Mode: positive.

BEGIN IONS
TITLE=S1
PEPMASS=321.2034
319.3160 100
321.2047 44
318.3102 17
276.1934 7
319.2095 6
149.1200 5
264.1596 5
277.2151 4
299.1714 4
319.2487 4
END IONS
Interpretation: Ion formula probably C17H30NaO4+. This scan alone may not settle the call. Some main peaks are unassigned, so the spectrum may be mixed. Observed at 6.3 min.

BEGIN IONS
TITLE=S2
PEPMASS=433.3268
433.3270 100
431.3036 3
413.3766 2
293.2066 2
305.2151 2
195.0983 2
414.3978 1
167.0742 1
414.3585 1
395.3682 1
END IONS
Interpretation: Formula: undetermined. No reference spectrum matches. Observed at 7.7 min.

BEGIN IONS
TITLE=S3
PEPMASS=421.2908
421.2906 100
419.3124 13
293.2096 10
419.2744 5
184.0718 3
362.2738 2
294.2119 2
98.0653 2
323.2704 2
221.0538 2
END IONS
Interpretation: Formula: undetermined. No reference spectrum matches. Observed at 7.3 min.

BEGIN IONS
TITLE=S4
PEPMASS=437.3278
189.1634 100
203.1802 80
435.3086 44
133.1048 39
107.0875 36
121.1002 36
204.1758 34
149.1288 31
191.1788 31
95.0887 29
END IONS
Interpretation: Formula: undetermined. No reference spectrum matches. Observed at 7.4 min.

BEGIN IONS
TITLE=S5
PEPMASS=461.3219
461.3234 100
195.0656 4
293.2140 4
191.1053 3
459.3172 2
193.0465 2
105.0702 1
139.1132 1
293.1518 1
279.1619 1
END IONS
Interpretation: By mass alone: 139.1132 C9H15O+, 105.0702 C8H9+. Formula: undetermined. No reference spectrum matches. Observed at 7.3 min.

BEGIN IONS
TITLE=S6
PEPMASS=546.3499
487.2805 100 C23H45NaO7P+ loss of C3H9N
104.1096 44
146.9842 40 C4H4O4P+
488.2733 34 C22H44NNaO7P+ loss of C4H10
341.3040 17 C21H41O3+
546.3525 11 C26H54NNaO7P+ (precursor)
319.2233 9
184.0738 8
489.2730 8
277.1957 8 C21H25+
END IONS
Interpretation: Likely the lipid LPC 18:0 (C26H54NO7P, [M+Na]+). This scan alone may not settle the call. Observed at 6.4 min.

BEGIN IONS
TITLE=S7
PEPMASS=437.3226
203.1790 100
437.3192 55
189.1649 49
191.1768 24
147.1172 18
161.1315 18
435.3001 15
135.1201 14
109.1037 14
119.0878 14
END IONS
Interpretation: By mass alone: 147.1172 C11H15+. Formula: undetermined. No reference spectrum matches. Observed at 7.4 min.

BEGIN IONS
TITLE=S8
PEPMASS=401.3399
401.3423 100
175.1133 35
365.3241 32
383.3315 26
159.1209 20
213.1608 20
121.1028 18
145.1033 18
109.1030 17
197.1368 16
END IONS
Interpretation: Composition C27H45O2+; not identified further. Observed at 8.0 min.

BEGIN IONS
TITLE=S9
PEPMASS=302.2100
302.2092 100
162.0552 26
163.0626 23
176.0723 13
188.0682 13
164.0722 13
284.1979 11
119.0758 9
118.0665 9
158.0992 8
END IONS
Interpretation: Ion formula probably C19H28NO2+. Observed at 6.6 min.

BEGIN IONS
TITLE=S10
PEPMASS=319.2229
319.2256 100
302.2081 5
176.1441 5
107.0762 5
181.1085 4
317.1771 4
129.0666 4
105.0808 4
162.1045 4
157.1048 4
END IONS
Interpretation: Ion formula probably C18H32NaO3+. This ion alone may not settle the call. Observed at 6.4 min.

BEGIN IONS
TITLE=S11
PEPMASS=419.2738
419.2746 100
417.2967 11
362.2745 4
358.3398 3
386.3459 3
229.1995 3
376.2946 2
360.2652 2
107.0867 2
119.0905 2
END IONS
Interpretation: By mass alone: 107.0867 C8H11+. Formula: undetermined. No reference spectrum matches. Observed at 6.7 min.

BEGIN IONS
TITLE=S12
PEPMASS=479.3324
479.3318 100 C26H48NaO6+ (precursor)
211.0949 59 C9H16NaO4+
477.3495 17
212.0982 5
293.2100 3
213.0907 2
197.0802 2
477.2643 1
225.1098 1
253.1422 1
END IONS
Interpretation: Ion formula probably C26H48NaO6+. This scan alone may not settle the call. Observed at 8.1 min.

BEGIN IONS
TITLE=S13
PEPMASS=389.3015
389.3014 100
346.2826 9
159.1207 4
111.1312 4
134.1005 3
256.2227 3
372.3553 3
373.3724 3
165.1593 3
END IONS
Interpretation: Ion formula probably C23H42NaO3+. This ion alone may not settle the call. Observed at 7.7 min.

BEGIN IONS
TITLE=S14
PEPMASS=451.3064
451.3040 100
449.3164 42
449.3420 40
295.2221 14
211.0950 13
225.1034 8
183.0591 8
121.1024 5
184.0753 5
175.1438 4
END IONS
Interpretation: By mass alone: 121.1024 C9H13+. Formula: undetermined. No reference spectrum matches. Observed at 7.7 min.

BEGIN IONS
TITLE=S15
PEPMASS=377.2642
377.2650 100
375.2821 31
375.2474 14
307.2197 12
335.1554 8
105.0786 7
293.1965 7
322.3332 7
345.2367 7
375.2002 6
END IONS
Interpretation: Ion formula probably C21H38NaO4+. This ion alone may not settle the call. Observed at 6.9 min.

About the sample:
Source given for the study: animalia
Mass spectrometer: maXis
Preparation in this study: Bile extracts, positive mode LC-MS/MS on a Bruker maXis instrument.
Method: positive mode LC-MS/MS, maXis
Material: bile
Study: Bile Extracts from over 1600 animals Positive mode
Keywords: Bile Acids, Animals, Bile Salts
